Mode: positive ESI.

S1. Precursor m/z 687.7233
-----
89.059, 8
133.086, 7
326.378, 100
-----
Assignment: By mass alone: 89.059 C4H9O2+. The spectrum may be mixed. It comes off at 137 s. CE 35.

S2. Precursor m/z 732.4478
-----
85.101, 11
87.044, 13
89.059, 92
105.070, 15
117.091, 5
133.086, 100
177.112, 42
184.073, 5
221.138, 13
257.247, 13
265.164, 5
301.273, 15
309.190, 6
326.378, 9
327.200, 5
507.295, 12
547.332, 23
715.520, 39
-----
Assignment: By mass alone: 117.091 C6H13O2+, 105.070 C8H9+, 89.059 C4H9O2+, 87.044 C4H7O2+, 85.101 C6H13+. It comes off at 134 s. CE 35.

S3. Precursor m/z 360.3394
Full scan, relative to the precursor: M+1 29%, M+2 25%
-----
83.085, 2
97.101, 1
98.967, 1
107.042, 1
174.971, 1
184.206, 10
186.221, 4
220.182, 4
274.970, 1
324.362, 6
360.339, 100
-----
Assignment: Losses from the precursor: HCl to 324.362. By mass alone: 97.101 C7H13+, 83.085 C6H11+. It comes off at 137 s. CE 35.

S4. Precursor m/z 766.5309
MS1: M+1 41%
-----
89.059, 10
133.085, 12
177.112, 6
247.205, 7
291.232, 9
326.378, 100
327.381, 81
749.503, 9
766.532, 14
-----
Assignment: Tentative composition C39H76NO13+. It comes off at 135 s. CE 35.
Peaks: m/z 89.059 C4H9O2+; m/z 247.205 C17H27O+; m/z 291.232 C19H31O2+; m/z 326.378 C22H48N+; m/z 749.503 C39H73O13+; m/z 766.532 C39H76NO13+ precursor

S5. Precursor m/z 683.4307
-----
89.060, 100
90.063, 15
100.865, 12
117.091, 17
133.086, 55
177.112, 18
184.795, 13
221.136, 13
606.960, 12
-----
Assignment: Tentative composition C35H64NaO11+. This ion alone may not settle the call. It comes off at 136 s. CE 35.
Peaks: m/z 89.060 C4H9O2+; m/z 117.091 C6H13O2+

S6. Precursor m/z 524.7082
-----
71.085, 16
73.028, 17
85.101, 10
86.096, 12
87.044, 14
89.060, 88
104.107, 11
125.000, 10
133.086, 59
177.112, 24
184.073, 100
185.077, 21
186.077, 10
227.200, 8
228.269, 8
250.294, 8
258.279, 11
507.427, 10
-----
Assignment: By mass alone: 104.107 C5H14NO+, 89.060 C4H9O2+, 87.044 C4H7O2+, 86.096 C5H12N+, 85.101 C6H13+, 73.028 C3H5O2+, 71.085 C5H11+. The spectrum may be mixed. It comes off at 140 s. CE 35.

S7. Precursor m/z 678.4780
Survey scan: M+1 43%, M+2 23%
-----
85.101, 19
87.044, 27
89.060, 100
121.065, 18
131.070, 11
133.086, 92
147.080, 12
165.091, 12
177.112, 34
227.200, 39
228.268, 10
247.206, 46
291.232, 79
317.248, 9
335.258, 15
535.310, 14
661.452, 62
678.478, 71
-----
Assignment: Tentatively CCCCCCCCCc1ccc(OCCOCCOCCOCCOCCOCCOCCOCCOCCOCCO)cc1 or a related isomer (C35H64O11, [M+NH4]+). It comes off at 135 s. CE 35.
Peaks: m/z 85.101 C6H13+; m/z 87.044 C4H7O2+; m/z 89.060 C4H9O2+; m/z 121.065 C8H9O+; m/z 131.070 C6H11O3+; m/z 147.080 C10H11O+; m/z 165.091 C10H13O2+; m/z 227.200 C14H27O2+; m/z 228.268 C15H34N+; m/z 247.206 C17H27O+; m/z 291.232 C19H31O2+; m/z 317.248 C21H33O2+; m/z 335.258 C21H35O3+; m/z 535.310 C26H47O11+; m/z 661.452 C35H65O11+; m/z 678.478 C35H68NO11+ precursor
Possible structures for C35H64O11 [M+NH4]+ (probability): CCCCCCCCCc1ccc(OCCOCCOCCOCCOCCOCCOCCOCCOCCOCCO)cc1, p=18%; CCCCCCC(C)(C)c1ccc(OCCOCCOCCOCCOCCOCCOCCOCCOCCOCCO)cc1, p=14%; CC(C)CC(C)CC(C)c1ccc(OCCOCCOCCOCCOCCOCCOCCOCCOCCOCCO)cc1, p=6%; not listed, p=62%

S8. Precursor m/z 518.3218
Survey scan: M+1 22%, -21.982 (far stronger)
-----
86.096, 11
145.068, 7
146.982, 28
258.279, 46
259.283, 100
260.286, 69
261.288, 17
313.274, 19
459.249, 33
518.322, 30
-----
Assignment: Tentative composition C24H50NNaO7P+. Much of the strong signal is not assigned to this ion. It comes off at 139 s. CE 35.

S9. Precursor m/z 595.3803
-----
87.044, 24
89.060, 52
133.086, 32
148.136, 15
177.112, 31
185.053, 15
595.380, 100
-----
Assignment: Tentatively CCCCCCCCCc1ccc(OCCOCCOCCOCCOCCOCCOCCOCCO)cc1 or a related isomer (C31H56O9, [M+Na]+). This ion alone may not settle the call. It comes off at 136 s. CE 35.
Peaks: m/z 87.044 C4H7O2+; m/z 595.380 C31H56NaO9+ precursor

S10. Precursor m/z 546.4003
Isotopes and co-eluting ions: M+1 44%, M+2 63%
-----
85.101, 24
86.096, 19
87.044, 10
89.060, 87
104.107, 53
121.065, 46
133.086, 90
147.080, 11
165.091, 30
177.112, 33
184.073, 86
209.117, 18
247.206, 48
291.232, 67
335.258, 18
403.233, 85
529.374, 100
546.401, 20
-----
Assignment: Ranked ion formulas (unconfirmed): C29H56NO8+, score 0.84. Assuming C29H56NO8+: fragments: 529.374 C29H53O8+, 403.233 C20H35O8+, 291.232 C19H31O2+, 247.206 C17H27O+, 209.117 C12H17O3+, 165.091 C10H13O2+, 147.080 C10H11O+, 121.065 C8H9O+, 87.044 C4H7O2+, 85.101 C6H13+. Losses from the precursor: NH3 to 529.374. It comes off at 140 s. CE 35.

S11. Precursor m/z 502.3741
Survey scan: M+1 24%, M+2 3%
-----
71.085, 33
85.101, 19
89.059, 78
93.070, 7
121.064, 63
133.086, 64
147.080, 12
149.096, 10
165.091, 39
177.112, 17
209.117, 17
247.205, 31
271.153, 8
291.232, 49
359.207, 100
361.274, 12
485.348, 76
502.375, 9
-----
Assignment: Tentatively CCCCCCCCCc1ccc(OCCOCCOCCOCCOCCOCCO)cc1 or a related isomer (C27H48O7, [M+NH4]+). Class: Benzene and substituted derivatives. It comes off at 135 s. CE 35.
Peaks: m/z 71.085 C5H11+; m/z 85.101 C6H13+; m/z 93.070 C7H9+; m/z 121.064 C8H9O+; m/z 147.080 C10H11O+; m/z 149.096 C10H13O+; m/z 165.091 C10H13O2+; m/z 209.117 C12H17O3+; m/z 247.205 C17H27O+; m/z 271.153 C14H23O5+; m/z 359.207 C18H31O7+; m/z 485.348 C27H49O7+; m/z 502.375 C27H52NO7+ precursor
Possible structures for C27H48O7 [M+NH4]+ (probability): CCCCCCC(C)(C)c1ccc(OCCOCCOCCOCCOCCOCCO)cc1, p=21%; CCCCCCCCCc1ccc(OCCOCCOCCOCCOCCOCCO)cc1, p=14%; not listed, p=65%

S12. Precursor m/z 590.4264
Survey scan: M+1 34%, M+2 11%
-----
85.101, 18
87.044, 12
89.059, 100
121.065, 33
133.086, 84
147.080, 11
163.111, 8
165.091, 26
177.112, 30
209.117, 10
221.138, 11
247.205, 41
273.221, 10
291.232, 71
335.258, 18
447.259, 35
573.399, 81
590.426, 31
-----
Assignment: Tentatively CCCCCCCCCc1ccc(OCCOCCOCCOCCOCCOCCOCCOCCO)cc1 or a related isomer (C31H56O9, [M+NH4]+). Class: Phenol ethers. It comes off at 136 s. CE 35.
Peaks: m/z 85.101 C6H13+; m/z 87.044 C4H7O2+; m/z 121.065 C8H9O+; m/z 147.080 C10H11O+; m/z 163.111 C11H15O+; m/z 165.091 C10H13O2+; m/z 209.117 C12H17O3+; m/z 247.205 C17H27O+; m/z 273.221 C19H29O+; m/z 291.232 C19H31O2+; m/z 447.259 C22H39O9+; m/z 573.399 C31H57O9+; m/z 590.426 C31H60NO9+ precursor
Possible structures for C31H56O9 [M+NH4]+ (probability): CCCCCCCCCc1ccc(OCCOCCOCCOCCOCCOCCOCCOCCO)cc1, p=30%; CCCCCCC(C)(C)c1ccc(OCCOCCOCCOCCOCCOCCOCCOCCO)cc1, p=20%; not listed, p=50%

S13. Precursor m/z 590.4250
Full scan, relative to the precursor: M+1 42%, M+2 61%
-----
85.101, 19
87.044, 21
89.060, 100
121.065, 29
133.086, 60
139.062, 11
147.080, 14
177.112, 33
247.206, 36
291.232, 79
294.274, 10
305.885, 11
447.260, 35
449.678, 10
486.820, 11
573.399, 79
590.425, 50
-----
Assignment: Tentatively CCCCCCCCCc1ccc(OCCOCCOCCOCCOCCOCCOCCOCCO)cc1 or a related isomer (C31H56O9, [M+NH4]+). It comes off at 139 s. CE 35.
Peaks: m/z 85.101 C6H13+; m/z 87.044 C4H7O2+; m/z 121.065 C8H9O+; m/z 147.080 C10H11O+; m/z 247.206 C17H27O+; m/z 291.232 C19H31O2+; m/z 573.399 C31H57O9+; m/z 590.425 C31H60NO9+ precursor
Possible structures for C31H56O9 [M+NH4]+ (probability): CCCCCCCCCc1ccc(OCCOCCOCCOCCOCCOCCOCCOCCO)cc1, p=42%; CCCCCCC(C)(C)c1ccc(OCCOCCOCCOCCOCCOCCOCCOCCO)cc1, p=7%; CCC(C)CCC(CC)c1ccc(OCCOCCOCCOCCOCCOCCOCCOCCO)cc1, p=3%; not listed, p=48%

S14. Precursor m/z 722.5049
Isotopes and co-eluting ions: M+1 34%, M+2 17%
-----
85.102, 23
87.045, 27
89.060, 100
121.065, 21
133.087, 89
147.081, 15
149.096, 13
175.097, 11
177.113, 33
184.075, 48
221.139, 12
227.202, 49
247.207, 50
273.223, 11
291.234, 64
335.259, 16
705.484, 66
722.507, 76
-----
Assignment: By mass alone: 149.096 C10H13O+, 89.060 C4H9O2+, 87.045 C4H7O2+, 85.102 C6H13+. It comes off at 135 s. CE 35.

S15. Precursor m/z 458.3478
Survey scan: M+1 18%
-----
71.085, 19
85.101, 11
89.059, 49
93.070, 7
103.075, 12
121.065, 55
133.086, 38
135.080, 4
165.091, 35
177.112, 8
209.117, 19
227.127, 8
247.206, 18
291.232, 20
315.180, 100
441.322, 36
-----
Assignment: Tentatively CCCCCCCCCc1ccc(OCCOCCOCCOCCOCCO)cc1 or a related isomer (C25H44O6, [M+NH4]+). It comes off at 138 s. CE 35.
Peaks: m/z 71.085 C5H11+; m/z 85.101 C6H13+; m/z 93.070 C7H9+; m/z 103.075 C5H11O2+; m/z 121.065 C8H9O+; m/z 135.080 C9H11O+; m/z 165.091 C10H13O2+; m/z 209.117 C12H17O3+; m/z 227.127 C12H19O4+; m/z 247.206 C17H27O+; m/z 315.180 C16H27O6+; m/z 441.322 C25H45O6+
Possible structures for C25H44O6 [M+NH4]+ (probability): CCCCCCC(C)(C)c1ccc(OCCOCCOCCOCCOCCO)cc1, p=28%; CCCCCCCCCc1ccc(OCCOCCOCCOCCOCCO)cc1, p=14%; not listed, p=58%

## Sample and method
Organism or sample type: Homo sapiens
Instrument: Obitrap ID-X Tribrid
Study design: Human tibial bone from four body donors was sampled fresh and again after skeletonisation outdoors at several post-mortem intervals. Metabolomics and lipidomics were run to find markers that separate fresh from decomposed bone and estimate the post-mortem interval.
Method: reversed-phase C18, positive ESI, lipidomics
Material: tibial bone
Clinical group: deceased body donor
Decomposition stage: Fresh
Time: 2-10 days (fresh, pre-placement)
Dataset: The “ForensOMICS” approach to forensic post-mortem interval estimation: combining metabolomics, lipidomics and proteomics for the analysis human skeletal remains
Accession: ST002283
